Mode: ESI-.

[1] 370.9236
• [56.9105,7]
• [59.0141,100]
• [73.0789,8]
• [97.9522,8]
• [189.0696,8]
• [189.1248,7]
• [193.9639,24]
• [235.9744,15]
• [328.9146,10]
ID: Likely inorganic or metal-containing ion. Estimated probability 0.80. tR 1.4 min. Energy setting: 40.

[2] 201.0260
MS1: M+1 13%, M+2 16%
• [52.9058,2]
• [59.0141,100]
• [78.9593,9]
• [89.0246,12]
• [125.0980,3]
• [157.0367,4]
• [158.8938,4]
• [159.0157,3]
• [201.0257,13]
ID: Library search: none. No formula scored well. tR 1.4 min. Energy setting: 40.

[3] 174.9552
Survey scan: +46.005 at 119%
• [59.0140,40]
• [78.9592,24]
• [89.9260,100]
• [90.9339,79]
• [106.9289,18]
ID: Likely inorganic or metal-containing ion. Estimated probability 0.80. tR 1.4 min. Energy setting: 40.

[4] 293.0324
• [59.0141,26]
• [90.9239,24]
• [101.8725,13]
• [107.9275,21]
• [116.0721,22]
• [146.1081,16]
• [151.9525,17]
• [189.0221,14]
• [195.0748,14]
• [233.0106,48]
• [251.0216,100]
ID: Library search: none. No formula scored well. Precursor loses C2H2O to 251.0216, C2H4O2 to 233.0106. tR 1.4 min. Energy setting: 40.

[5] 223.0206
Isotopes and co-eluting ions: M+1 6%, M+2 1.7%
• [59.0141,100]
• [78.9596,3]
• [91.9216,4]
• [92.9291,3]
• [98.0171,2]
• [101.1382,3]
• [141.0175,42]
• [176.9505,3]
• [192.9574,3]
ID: Reads as salt cluster ion (C6H9O6Na2-). Estimated probability 0.96. tR 1.5 min. Energy setting: 40.

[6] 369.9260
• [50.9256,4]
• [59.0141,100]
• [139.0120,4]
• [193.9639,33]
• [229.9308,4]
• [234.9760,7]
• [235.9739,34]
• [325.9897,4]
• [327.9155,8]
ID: Likely inorganic or metal-containing ion. Estimated probability 0.80. tR 1.5 min. Energy setting: 40.

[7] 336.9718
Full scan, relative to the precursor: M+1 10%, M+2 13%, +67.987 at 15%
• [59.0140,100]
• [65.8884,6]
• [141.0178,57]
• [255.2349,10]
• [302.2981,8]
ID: Reads as salt cluster ion (C8H12O8NaK2-). Estimated probability 0.82. tR 1.5 min. Energy setting: 40.

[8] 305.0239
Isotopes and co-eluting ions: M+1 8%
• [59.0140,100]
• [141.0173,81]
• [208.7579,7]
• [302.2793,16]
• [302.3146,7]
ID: Reads as salt cluster ion (C8H12O8Na3-). This scan alone may not settle the call. Estimated probability 0.95. tR 1.5 min. Energy setting: 40.

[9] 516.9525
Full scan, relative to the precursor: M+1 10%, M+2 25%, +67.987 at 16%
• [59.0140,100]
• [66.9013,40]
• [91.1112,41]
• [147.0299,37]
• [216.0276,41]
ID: Reads as salt cluster ion (C10H18O14PNa2K2-). This scan alone may not settle the call. Estimated probability 0.88. tR 1.5 min. Energy setting: 40.

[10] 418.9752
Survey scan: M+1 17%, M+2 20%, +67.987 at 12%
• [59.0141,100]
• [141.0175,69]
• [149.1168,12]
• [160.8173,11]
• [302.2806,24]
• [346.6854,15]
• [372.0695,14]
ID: Reads as salt cluster ion (C8H15O12PNa2K-). This scan alone may not settle the call. Estimated probability 0.75. tR 1.5 min. Energy setting: 40.

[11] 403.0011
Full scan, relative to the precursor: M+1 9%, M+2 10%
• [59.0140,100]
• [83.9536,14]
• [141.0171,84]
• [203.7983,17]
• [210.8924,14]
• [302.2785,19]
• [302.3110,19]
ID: Reads as salt cluster ion (C10H15O10Na3K-). Estimated probability 0.95. tR 1.5 min. Energy setting: 40.

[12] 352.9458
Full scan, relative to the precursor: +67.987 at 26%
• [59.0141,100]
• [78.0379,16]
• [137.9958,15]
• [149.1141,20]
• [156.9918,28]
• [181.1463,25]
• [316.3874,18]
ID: Reads as salt cluster ion (C6H12O10PK2-). This scan alone may not settle the call. Estimated probability 0.91. tR 1.5 min. Energy setting: 40.

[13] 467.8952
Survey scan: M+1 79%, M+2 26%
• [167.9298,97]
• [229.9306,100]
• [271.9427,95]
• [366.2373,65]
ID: Likely inorganic or metal-containing ion. Estimated probability 0.65. tR 1.5 min. Energy setting: 40.

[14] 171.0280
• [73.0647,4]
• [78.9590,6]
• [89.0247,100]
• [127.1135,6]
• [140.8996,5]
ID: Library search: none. No formula scored well. The spectrum may be mixed. tR 1.5 min. Energy setting: 40.

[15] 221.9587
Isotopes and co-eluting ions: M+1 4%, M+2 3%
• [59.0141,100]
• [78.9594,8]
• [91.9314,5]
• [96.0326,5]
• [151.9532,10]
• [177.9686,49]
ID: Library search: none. No formula scored well. Precursor loses CO2 to 177.9686. tR 1.5 min. Energy setting: 40.

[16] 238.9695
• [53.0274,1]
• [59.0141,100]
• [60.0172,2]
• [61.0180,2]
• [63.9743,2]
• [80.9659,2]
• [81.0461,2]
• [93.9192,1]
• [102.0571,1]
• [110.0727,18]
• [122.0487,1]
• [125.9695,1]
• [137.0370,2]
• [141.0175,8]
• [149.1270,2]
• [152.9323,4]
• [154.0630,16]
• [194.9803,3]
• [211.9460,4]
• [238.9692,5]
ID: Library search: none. Ranked ion formulas (unconfirmed): C6H7O6S2- (37% of fragment height). The first would be C6H8O6S2 as [M-H]-. If C6H7O6S2-: assigned ions: 152.9323 C2HO4S2-, 59.0141 C2H3O2-. The spectrum may be mixed. tR 1.5 min. Energy setting: 40.

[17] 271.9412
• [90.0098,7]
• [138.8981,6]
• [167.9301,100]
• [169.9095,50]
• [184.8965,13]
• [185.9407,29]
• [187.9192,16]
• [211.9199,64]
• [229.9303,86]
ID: Likely inorganic or metal-containing ion. Estimated probability 0.80. tR 1.5 min. Energy setting: 40.

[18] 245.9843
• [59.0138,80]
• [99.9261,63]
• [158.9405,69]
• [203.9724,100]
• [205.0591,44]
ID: Likely inorganic or metal-containing ion. Estimated probability 0.80. tR 1.5 min. Energy setting: 40.

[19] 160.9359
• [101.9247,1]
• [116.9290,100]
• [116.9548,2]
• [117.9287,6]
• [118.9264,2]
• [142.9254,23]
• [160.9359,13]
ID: Likely inorganic or metal-containing ion. Estimated probability 0.80. tR 1.5 min. Energy setting: 40.

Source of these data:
Source: Mus musculus
Acquired on: Thermo Q Exactive HF hybrid Orbitrap
Strain: C57 (wild-type control for Shank3b)
Genotype: wild type
Material: anterior cingulate cortex
Sample: chromatography: Reversed phase; Thermo Hypersil GOLD aQ (100 x 2.1mm,1.9um)
Project: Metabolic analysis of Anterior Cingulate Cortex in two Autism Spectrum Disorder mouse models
